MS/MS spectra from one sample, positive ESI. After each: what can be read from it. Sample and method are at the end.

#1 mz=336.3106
85.102 143 C6H13+
89.060 999
97.102 40 C7H13+
107.071 54 C4H11O3+
133.086 277
151.097 672 C6H15O4+ (loss of C12H27N)
257.247 26
319.284 219
Which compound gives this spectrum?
Likely Triethylene Glycol Monododecyl Ether, CCCCCCCCCCCCOCCOCCOCCO or a close isomer (C18H38O4, [M+NH4]+). Class: Organooxygen compounds. Retention time: 10.9 min.
Chance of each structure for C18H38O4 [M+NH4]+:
Triethylene Glycol Monododecyl Ether, CCCCCCCCCCCCOCCOCCOCCO (72%)
2-[2-[2-(10-methylundecoxy)ethoxy]ethoxy]ethanol, CC(C)CCCCCCCCCOCCOCCOCCO (6%)
2-[2-[2-(3-methylundecoxy)ethoxy]ethoxy]ethanol, CCCCCCCCC(C)CCOCCOCCOCCO (5%)
2-[2-[2-(9-methylundecoxy)ethoxy]ethoxy]ethanol, CCC(C)CCCCCCCCOCCOCCOCCO (4%)
2-[2-[2-(5-methylundecoxy)ethoxy]ethoxy]ethanol, CCCCCCC(C)CCCCOCCOCCOCCO (3%)
other (10%)

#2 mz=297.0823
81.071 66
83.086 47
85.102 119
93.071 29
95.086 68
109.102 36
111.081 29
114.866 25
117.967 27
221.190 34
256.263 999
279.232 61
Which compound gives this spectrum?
Reads as metal adduct ion. This scan alone may not settle the call. Retention time: 10.9 min.

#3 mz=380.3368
85.102 151 C6H13+
89.060 999
89.911 23
95.085 24
97.102 34
99.954 25
107.071 82 C4H11O3+
121.054 22
126.906 25
127.028 26
133.086 441
150.131 26
151.097 96 C6H15O4+
177.112 139
195.123 466 C8H19O5+ (loss of C12H27N)
251.046 118
257.247 47
363.311 433 C20H43O5+ (loss of NH3)
What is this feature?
Likely 3,6,9,12-Tetraoxatetracosan-1-ol, CCCCCCCCCCCCOCCOCCOCCOCCO or a close isomer (C20H42O5, [M+NH4]+). Class: Organooxygen compounds. Retention time: 10.9 min.
Chance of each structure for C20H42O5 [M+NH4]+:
3,6,9,12-Tetraoxatetracosan-1-ol, CCCCCCCCCCCCOCCOCCOCCOCCO (82%)
2-[2-[2-[2-(3-methylundecoxy)ethoxy]ethoxy]ethoxy]ethanol, CCCCCCCCC(C)CCOCCOCCOCCOCCO (6%)
other (12%)

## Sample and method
Acquired on: Q Exactive
Study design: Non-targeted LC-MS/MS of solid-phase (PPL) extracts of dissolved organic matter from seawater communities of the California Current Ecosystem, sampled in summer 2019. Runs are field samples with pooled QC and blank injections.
Run type: blank
Data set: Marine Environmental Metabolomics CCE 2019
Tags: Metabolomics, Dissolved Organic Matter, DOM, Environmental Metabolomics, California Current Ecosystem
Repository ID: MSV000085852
